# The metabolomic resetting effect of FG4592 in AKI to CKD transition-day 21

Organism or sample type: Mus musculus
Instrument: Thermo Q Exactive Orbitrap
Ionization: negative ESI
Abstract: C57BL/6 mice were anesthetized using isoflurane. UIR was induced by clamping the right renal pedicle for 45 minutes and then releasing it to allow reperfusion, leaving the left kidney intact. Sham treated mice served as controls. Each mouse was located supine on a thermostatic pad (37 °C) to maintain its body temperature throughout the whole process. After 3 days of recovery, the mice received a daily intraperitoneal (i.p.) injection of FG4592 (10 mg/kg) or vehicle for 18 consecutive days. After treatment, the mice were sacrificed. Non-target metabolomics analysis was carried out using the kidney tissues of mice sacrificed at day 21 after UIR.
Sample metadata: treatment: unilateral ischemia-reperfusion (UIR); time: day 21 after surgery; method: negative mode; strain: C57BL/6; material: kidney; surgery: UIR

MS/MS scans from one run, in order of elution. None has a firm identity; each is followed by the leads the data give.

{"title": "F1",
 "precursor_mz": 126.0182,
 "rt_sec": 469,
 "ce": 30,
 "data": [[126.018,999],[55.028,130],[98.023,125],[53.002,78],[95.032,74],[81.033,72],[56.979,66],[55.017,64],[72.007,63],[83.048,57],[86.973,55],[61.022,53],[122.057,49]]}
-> C5H4NO3-; most likely C5H5NO3 as [M-H]-. No structure assigned. The spectrum may be mixed.

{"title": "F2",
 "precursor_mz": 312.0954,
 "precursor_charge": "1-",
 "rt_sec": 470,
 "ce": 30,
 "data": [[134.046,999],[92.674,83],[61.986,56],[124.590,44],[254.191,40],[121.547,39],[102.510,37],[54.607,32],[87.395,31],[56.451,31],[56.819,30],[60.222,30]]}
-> Best ion formula, uncertain: C11H14N5O6-. Confidence 0.51.
Ranked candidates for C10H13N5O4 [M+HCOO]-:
  Adenosine, Nc1ncnc2c1ncn2C1OC(CO)C(O)C1O: 0.41
  none of these: 0.59

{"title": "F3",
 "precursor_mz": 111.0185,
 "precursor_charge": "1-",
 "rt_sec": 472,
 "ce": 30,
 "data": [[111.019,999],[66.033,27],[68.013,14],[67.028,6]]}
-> C4H3N2O2-; most likely C4H4N2O2 as [M-H]-. No structure assigned.

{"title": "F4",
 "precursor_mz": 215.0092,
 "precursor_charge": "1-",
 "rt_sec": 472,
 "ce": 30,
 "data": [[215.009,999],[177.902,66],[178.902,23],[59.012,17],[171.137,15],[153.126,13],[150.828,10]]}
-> Reads as inorganic or metal-containing ion. Confidence 0.80.

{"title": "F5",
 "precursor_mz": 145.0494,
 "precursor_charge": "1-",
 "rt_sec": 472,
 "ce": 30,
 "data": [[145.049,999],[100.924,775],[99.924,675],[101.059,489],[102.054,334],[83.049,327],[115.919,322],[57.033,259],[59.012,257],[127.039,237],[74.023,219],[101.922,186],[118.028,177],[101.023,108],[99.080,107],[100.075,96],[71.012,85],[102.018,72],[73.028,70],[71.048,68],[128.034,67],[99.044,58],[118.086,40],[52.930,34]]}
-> Neutral losses: H2O to 127.039, CO2 to 101.059. Small ions: 73.028 C3H5O2-, 71.012 C3H3O2-, 59.012 C2H3O2-, 57.033 C3H5O-. Formula: undetermined. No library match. The spectrum may be mixed.

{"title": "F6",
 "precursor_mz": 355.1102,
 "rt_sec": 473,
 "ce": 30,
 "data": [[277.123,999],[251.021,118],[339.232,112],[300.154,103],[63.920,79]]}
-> Best ion formula, uncertain: C13H24ClN2O5S-. Another ion of the same compound would help confirm this. The spectrum may be mixed.

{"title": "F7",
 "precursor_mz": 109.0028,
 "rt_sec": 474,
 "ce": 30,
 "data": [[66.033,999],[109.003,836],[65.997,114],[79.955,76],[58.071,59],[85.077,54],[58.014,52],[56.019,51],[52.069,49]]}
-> Neutral losses: HNCO to 65.997. Formula: undetermined. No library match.

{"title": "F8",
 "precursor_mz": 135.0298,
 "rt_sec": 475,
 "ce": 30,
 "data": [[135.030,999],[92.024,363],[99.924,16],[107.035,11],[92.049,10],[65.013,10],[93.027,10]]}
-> Neutral losses: HNCO to 92.024. Candidate ion formulas, none certain: C5H3N4O- 0.52. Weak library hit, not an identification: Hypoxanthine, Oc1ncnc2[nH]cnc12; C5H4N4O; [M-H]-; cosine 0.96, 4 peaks.

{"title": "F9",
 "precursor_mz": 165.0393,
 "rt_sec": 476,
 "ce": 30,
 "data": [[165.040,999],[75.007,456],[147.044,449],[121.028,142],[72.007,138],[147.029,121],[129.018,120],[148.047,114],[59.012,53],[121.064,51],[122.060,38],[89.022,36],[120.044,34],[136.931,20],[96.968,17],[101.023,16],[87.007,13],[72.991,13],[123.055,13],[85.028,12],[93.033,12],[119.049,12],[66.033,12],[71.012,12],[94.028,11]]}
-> The ion is C5H9O6-.

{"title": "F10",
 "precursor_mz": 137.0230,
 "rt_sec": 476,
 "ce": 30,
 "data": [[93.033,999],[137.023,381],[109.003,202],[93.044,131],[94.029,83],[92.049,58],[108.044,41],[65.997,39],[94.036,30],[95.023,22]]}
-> Neutral losses: CO2 to 93.033. Candidate ion formulas, none certain: C7H5O3- 0.86. If right, neutral C7H6O3, [M-H]-. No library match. The spectrum may be mixed.

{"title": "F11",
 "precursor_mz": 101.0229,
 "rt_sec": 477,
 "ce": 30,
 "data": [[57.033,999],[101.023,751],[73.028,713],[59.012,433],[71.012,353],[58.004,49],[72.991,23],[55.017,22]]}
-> The ion is C4H5O3-. A better scan would help confirm this. Confidence 0.98.
Assigned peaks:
  57.033 = C3H5O- (loss of CO2)
  59.012 = C2H3O2- (loss of C2H2O)
  71.012 = C3H3O2- (loss of CH2O)
  73.028 = C3H5O2- (loss of CO)
  101.023 = C4H5O3- (precursor)

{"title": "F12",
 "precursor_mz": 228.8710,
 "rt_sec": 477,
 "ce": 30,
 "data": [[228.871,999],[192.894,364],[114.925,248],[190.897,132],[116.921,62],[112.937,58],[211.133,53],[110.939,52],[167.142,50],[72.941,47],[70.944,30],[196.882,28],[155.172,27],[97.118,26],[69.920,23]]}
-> Reads as inorganic or metal-containing ion. Confidence 0.80.

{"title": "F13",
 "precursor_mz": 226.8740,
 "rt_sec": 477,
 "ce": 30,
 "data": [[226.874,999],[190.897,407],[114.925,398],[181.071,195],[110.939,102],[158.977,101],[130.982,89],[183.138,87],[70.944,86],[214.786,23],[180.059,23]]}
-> Reads as inorganic or metal-containing ion. Confidence 0.80.

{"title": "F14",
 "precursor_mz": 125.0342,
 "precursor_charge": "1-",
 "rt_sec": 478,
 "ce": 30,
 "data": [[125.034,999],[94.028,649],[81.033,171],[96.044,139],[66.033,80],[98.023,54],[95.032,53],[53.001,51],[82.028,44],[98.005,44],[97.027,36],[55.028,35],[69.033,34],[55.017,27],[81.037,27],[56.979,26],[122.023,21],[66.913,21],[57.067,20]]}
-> C5H5N2O2-; most likely C5H6N2O2 as [M-H]-. No structure assigned.

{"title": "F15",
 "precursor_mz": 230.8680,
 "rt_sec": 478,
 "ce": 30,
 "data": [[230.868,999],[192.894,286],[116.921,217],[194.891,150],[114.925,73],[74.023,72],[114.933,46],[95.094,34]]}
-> Reads as inorganic or metal-containing ion. Confidence 0.80.

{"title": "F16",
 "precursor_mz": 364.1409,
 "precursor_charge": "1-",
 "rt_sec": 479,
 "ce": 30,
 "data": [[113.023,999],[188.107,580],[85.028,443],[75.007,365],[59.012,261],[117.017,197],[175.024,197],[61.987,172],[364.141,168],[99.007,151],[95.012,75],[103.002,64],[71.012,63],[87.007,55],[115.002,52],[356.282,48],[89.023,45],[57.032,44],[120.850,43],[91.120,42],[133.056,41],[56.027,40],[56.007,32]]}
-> Neutral losses: C6H8O6 to 188.107. Small ions: 115.002 C4H3O4-, 103.002 C3H3O4-, 87.007 C3H3O3-, 75.007 C2H3O3-, 71.012 C3H3O2-, 59.012 C2H3O2-. Candidate ion formulas, none certain: C18H22NO7- 0.40; C15H26NO7S- 0.39. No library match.

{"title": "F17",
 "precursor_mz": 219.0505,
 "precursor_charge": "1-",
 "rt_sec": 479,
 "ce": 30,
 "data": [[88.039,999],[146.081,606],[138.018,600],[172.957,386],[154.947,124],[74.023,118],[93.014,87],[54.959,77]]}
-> Small ions: 88.039 C3H6NO2-, 74.023 C2H4NO2-. Formula: undetermined. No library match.

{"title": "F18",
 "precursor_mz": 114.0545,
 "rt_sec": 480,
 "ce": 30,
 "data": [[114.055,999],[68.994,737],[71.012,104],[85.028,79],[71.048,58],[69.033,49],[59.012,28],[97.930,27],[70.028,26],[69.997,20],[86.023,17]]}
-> C5H8NO2-; most likely C5H9NO2 as [M-H]-. No structure assigned.

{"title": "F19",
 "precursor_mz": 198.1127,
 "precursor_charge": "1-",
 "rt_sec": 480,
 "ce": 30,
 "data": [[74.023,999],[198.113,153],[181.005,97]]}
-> C10H16NO3-; most likely C10H17NO3 as [M-H]-. No structure assigned. Confidence 0.84.
Assigned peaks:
  74.023 = C2H4NO2-
  198.113 = C10H16NO3- (precursor)
